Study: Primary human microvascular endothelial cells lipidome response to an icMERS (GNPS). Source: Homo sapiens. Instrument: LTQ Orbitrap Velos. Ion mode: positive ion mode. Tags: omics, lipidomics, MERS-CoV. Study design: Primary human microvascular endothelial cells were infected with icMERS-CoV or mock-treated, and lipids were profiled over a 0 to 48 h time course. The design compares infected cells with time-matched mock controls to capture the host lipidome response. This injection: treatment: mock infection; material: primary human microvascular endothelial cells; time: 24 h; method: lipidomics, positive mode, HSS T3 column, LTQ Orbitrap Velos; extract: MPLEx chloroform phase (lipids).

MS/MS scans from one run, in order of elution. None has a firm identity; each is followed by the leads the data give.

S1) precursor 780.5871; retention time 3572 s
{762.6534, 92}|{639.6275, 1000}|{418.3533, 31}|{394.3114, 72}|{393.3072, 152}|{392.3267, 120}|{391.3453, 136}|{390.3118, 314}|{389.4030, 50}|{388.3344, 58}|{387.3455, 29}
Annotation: Composition C45H83NO7P+; not identified further. A better scan would help confirm this.

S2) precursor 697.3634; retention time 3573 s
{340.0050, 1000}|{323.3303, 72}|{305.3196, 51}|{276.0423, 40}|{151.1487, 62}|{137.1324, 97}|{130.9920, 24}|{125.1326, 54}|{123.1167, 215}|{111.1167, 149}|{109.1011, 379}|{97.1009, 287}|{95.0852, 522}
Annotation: Low-mass fragments fit 151.1487 C11H19+, 137.1324 C10H17+, 125.1326 C9H17+, 123.1167 C9H15+, 111.1167 C8H15+, 109.1011 C8H13+, 97.1009 C7H13+, 95.0852 C7H11+. No confident formula. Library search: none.

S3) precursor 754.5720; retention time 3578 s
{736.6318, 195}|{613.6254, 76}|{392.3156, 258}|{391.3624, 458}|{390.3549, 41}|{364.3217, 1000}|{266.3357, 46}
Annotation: Composition C43H81NO7P+; not identified further. Class: Glycerophospholipids. A better scan would help confirm this. Confidence 0.98.
Peak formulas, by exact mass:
392.3156 = C24H42NO3+
364.3217 = C23H42NO2+

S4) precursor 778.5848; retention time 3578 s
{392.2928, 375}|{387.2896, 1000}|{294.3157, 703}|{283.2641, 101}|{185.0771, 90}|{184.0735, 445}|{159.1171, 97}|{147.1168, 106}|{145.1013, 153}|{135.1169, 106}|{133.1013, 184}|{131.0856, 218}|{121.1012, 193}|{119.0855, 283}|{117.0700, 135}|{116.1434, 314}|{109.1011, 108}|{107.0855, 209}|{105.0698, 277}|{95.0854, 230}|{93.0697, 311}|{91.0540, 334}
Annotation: Low-mass fragments fit 159.1171 C12H15+, 147.1168 C11H15+, 145.1013 C11H13+, 135.1169 C10H15+, 133.1013 C10H13+, 131.0856 C10H11+, 121.1012 C9H13+, 119.0855 C9H11+, 117.0700 C9H9+, 116.1434 C7H18N+, 109.1011 C8H13+, 107.0855 C8H11+, 105.0698 C8H9+, 95.0854 C7H11+, 93.0697 C7H9+, 91.0540 C7H7+. Often a marker: 91.0540 (benzyl or tropylium); isomers are possible. No confident formula. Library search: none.

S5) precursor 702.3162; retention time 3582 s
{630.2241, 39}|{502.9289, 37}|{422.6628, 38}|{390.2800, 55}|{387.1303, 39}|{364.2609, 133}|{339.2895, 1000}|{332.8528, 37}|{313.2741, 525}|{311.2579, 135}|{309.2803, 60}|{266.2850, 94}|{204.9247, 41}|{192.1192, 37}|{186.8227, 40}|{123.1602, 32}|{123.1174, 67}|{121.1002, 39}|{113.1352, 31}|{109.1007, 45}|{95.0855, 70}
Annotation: Low-mass fragments fit 123.1174 C9H15+, 95.0855 C7H11+. Ranked ion formulas (unconfirmed): C42H44N3O7+, score 0.10. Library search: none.

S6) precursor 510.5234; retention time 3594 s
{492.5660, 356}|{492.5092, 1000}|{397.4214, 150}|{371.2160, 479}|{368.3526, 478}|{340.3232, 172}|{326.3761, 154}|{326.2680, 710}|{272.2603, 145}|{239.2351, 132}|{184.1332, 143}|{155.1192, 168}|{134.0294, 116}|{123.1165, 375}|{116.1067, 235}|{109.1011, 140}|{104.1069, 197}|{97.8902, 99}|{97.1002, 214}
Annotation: Tentative composition C33H68NO2+. A better scan would help confirm this.

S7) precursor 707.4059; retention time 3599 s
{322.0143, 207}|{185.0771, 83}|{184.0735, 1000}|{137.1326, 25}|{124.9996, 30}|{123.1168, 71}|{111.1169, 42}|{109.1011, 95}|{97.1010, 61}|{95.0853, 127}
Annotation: Low-mass fragments fit 123.1168 C9H15+, 109.1011 C8H13+, 97.1010 C7H13+, 95.0853 C7H11+. No confident formula. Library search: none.

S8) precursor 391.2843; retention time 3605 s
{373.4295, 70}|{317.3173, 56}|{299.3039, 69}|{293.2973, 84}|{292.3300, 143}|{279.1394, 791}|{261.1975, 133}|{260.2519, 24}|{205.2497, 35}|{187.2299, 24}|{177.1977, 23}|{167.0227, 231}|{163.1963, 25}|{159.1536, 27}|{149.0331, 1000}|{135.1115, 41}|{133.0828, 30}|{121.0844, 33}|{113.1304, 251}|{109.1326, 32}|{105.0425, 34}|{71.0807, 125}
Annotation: Composition C24H39O4+; not identified further. A better scan would help confirm this. Some main peaks are unassigned, so the spectrum may be mixed.

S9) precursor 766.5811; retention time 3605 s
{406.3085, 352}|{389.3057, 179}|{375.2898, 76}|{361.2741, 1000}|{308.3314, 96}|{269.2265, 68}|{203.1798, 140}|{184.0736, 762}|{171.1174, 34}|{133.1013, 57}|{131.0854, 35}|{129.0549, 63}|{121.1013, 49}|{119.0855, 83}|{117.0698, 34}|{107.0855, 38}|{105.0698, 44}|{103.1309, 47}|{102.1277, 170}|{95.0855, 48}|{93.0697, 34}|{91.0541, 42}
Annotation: Low-mass fragments fit 133.1013 C10H13+, 129.0549 C6H9O3+, 119.0855 C9H11+, 102.1277 C6H16N+. No confident formula. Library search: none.

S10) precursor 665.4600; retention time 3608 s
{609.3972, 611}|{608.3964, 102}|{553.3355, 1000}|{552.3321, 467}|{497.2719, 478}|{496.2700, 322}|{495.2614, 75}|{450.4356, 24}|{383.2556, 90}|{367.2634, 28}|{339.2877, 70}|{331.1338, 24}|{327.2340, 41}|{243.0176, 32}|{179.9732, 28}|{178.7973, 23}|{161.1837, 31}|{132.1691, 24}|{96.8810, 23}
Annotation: Tentative composition C42H64O4P+. The selected precursor is its M+2 isotope peak.

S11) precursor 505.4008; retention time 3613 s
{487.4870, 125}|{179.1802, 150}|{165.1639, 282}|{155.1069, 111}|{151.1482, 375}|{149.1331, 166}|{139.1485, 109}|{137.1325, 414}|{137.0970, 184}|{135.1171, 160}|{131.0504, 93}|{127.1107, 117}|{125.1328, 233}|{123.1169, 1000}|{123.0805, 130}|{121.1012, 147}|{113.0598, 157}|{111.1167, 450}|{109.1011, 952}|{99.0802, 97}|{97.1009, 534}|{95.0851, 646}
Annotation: Low-mass fragments fit 165.1639 C12H21+, 155.1069 C9H15O2+, 151.1482 C11H19+, 139.1485 C10H19+, 137.1325 C10H17+, 135.1171 C10H15+, 125.1328 C9H17+, 123.1169 C9H15+, 123.0805 C8H11O+, 121.1012 C9H13+, 113.0598 C6H9O2+, 111.1167 C8H15+, 109.1011 C8H13+, 99.0802 C6H11O+, 97.1009 C7H13+, 95.0851 C7H11+. Ranked ion formulas (unconfirmed): C30H53N2O4+, score 0.19; C28H58O5P+, score 0.19. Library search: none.

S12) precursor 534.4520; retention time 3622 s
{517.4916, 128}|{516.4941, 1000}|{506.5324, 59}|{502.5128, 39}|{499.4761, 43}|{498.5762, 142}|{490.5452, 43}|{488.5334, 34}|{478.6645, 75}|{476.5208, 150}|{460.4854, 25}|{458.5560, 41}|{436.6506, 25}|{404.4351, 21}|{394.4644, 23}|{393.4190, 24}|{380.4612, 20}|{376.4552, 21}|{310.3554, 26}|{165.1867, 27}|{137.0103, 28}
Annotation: Composition C33H60NO4+; not identified further. A better scan would help confirm this. Some main peaks are unassigned, so the spectrum may be mixed.

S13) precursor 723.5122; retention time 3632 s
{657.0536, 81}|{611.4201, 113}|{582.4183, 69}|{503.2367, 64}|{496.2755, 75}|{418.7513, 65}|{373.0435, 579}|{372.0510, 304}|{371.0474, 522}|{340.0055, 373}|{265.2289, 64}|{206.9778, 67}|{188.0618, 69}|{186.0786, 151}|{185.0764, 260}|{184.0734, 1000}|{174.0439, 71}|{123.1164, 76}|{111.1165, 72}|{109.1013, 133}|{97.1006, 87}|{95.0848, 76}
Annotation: Low-mass fragments fit 123.1164 C9H15+, 111.1165 C8H15+, 109.1013 C8H13+, 97.1006 C7H13+. No confident formula. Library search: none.

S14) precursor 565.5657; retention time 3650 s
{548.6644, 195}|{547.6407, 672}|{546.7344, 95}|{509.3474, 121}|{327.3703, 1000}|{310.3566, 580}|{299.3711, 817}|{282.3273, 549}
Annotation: Composition C36H73N2O2+; not identified further. A better scan would help confirm this.

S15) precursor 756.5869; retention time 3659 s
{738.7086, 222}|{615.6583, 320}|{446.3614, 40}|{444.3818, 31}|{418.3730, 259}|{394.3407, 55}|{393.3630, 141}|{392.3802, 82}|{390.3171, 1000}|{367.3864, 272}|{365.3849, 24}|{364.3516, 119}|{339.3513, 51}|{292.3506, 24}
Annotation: Composition C43H83NO7P+; not identified further. A better scan would help confirm this. Confidence 0.97.
Peak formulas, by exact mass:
446.3614 = C28H48NO3+
390.3171 = C28H40N+
